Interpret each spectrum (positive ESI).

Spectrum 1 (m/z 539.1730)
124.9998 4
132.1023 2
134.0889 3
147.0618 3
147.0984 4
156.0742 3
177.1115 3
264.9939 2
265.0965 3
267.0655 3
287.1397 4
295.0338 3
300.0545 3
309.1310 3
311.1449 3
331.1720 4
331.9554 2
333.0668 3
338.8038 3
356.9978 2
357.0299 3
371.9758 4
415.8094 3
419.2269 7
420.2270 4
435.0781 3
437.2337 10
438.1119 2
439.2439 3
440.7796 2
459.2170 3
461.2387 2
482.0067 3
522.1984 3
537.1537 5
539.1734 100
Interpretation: Mass differences fit SO3 to 459.2170. By mass alone: 132.1023 C6H14NO2+. Observed at 151 s.

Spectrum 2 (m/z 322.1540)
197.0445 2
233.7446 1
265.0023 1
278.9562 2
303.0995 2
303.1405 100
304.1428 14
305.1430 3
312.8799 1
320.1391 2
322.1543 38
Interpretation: Tentative composition C19H20N3O2+. This scan alone may not settle the call. Observed at 130 s.

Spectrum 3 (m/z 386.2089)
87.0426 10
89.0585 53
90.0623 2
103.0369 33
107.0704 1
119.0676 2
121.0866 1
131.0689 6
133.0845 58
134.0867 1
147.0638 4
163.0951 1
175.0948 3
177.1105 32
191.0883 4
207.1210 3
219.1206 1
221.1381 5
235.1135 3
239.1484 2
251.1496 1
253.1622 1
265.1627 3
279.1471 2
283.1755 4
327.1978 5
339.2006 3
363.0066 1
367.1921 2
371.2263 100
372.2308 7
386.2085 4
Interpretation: Reads as magnesium adduct ion (MgC13H34N2O9+). Observed at 158 s.

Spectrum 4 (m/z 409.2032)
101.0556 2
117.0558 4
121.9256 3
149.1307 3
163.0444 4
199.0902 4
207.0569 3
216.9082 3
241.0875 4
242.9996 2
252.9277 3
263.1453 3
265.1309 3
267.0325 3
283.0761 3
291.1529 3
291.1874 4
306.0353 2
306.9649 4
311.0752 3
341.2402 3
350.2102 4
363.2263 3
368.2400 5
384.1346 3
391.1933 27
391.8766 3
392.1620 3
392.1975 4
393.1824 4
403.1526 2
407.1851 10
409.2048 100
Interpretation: Mass differences fit H2O to 391.1933. Tentative formulas, best first: C23H26FN4O2+, score 0.76. If right, neutral C23H25FN4O2, [M+H]+. If C23H26FN4O2+: assigned ions: 391.1933 C23H24FN4O+, 291.1529 C21H20F+, 263.1453 C16H20FO2+, 241.0875 C13H10FN4+, 207.0569 C10H8FN2O2+, 199.0902 C14H12F+. Observed at 151 s.

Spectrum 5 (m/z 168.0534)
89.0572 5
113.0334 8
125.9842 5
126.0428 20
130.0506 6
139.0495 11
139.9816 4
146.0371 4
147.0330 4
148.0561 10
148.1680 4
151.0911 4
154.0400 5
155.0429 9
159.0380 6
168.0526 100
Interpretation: Mass differences fit C2H2O to 126.0428. By mass alone: 139.0495 C6H7N2O2+, 113.0334 C4H5N2O2+. Observed at 138 s.

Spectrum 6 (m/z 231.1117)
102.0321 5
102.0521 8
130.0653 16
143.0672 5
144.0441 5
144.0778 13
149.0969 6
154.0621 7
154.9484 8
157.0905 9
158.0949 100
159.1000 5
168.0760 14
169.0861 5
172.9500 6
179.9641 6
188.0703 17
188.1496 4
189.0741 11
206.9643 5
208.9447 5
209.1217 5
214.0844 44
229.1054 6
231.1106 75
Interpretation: The ion is C13H15N2O2+. This scan alone may not settle the call. Observed at 141 s.

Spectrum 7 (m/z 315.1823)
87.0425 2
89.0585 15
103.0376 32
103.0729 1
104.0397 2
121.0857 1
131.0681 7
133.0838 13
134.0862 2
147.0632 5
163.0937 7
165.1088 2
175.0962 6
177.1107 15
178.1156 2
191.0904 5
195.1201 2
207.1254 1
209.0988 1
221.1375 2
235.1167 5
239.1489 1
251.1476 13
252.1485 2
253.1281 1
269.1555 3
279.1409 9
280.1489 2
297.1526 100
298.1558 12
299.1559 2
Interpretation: Reads as magnesium adduct ion (MgC15H31O3S+). Observed at 138 s.

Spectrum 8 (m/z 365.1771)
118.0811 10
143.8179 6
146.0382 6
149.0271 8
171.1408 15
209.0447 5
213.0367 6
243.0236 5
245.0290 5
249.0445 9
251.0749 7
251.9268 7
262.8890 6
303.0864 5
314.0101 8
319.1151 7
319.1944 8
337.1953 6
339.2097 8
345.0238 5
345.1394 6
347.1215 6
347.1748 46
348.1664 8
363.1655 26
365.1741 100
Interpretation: Tentative composition C21H22FN4O+. This scan alone may not settle the call. Observed at 142 s.

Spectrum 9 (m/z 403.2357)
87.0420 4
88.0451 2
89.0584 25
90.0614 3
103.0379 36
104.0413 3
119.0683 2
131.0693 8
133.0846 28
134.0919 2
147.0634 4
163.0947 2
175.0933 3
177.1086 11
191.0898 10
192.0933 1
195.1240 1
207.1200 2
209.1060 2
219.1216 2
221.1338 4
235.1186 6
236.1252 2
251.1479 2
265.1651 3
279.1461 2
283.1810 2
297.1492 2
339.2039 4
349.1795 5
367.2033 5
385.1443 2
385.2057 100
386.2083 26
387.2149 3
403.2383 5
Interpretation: Reads as magnesium adduct ion (MgC14H36N4O6Na+). Observed at 159 s.

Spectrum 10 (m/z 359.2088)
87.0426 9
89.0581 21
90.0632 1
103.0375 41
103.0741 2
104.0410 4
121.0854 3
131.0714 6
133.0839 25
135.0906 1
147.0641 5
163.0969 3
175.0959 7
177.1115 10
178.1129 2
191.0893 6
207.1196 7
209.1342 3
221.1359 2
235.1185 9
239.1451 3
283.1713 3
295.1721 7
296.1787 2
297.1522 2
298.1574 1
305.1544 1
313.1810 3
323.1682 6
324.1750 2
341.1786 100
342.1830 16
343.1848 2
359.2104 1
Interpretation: Reads as magnesium adduct ion (MgC17H35O4S+). Observed at 148 s.

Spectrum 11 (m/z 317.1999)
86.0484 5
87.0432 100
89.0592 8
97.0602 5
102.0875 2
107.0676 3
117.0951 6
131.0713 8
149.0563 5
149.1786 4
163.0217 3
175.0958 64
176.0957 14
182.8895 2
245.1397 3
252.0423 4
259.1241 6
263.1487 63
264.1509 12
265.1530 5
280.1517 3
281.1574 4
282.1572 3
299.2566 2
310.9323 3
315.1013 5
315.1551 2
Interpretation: By mass alone: 89.0592 C4H9O2+, 87.0432 C4H7O2+. Observed at 130 s.

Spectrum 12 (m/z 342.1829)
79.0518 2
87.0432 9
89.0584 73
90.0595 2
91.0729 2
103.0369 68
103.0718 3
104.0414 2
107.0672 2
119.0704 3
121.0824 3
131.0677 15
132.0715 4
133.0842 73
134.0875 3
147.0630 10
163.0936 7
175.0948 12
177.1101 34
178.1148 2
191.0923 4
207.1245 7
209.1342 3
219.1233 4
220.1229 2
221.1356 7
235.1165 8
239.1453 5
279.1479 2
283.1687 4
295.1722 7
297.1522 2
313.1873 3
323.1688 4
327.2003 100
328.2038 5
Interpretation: Reads as magnesium adduct ion (MgC18H28N3S+). Observed at 150 s.

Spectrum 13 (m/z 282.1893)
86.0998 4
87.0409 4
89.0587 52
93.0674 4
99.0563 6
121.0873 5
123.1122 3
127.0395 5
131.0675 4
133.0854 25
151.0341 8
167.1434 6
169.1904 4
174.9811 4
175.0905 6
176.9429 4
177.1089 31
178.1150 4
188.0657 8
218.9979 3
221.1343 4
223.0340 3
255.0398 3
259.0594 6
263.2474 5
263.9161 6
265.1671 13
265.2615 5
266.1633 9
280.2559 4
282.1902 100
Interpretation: Tentative composition C12H28NO6+. This scan alone may not settle the call. Observed at 152 s.

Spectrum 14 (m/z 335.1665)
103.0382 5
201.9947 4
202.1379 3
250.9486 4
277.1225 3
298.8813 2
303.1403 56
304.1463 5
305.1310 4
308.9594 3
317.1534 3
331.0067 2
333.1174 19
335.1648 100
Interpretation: Mass differences fit CH4O to 303.1403. By mass alone: 103.0382 C4H7O3+. Observed at 142 s.

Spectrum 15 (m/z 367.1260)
104.0678 7
133.0871 8
156.8971 6
163.0254 36 C8H5NO3+•
168.9110 8
181.0272 14
186.9977 8
200.0670 10
207.0520 25 C10H9NO4+•
208.0541 5
209.0524 9
217.0472 6
221.0112 8
221.0662 8
225.0660 8 C13H9N2O2+
231.1495 6
233.0699 40 C15H9N2O+
237.1653 6
251.0793 19 C12H13NO5+•
253.0777 9
262.8783 9
266.0956 7
277.0930 39 C14H15NO5+•
278.0839 8
278.1063 7
279.8998 6
289.0132 7
317.1010 8
321.1185 100
322.1037 14
327.8477 9
342.2323 11
365.1726 20
Interpretation: C20H19N2O5+; most likely C20H18N2O5 as [M+H]+. No structure assigned. This scan alone may not settle the call. Observed at 136 s.

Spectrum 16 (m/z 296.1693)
87.0433 32 C4H7O2+
89.0602 17 C4H9O2+
90.0624 6
103.0368 34
103.0730 5
127.0351 6
131.0668 31
133.0835 39
147.0670 13
152.0561 6
163.0972 7 C7H15O4+
165.1486 5
175.0948 19
177.1137 26
181.9100 7
191.0863 10
194.9997 5
203.0802 6
203.0905 10 C9H15O5+ loss of C3H11NO2
207.0495 6
211.1093 7
235.0581 6
235.1228 6
237.0425 7
237.0784 4
249.1567 4
251.1132 5 C10H19O7+ loss of C2H7N
251.1622 10
252.1519 8
253.1441 6
269.1526 5
279.1430 77 C12H23O7+ loss of NH3
280.1553 7
296.1689 100 C12H26NO7+ (precursor)
Interpretation: Tentative composition C12H26NO7+. This spectrum alone may not be enough to confirm it. Observed at 153 s.

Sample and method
Species: Homo sapiens
Mass spectrometer: maXis
Study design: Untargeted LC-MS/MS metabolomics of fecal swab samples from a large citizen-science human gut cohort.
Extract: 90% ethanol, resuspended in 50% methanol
Clinical group: healthy
Material: feces
Study: AmericanGut3K dataset
Repository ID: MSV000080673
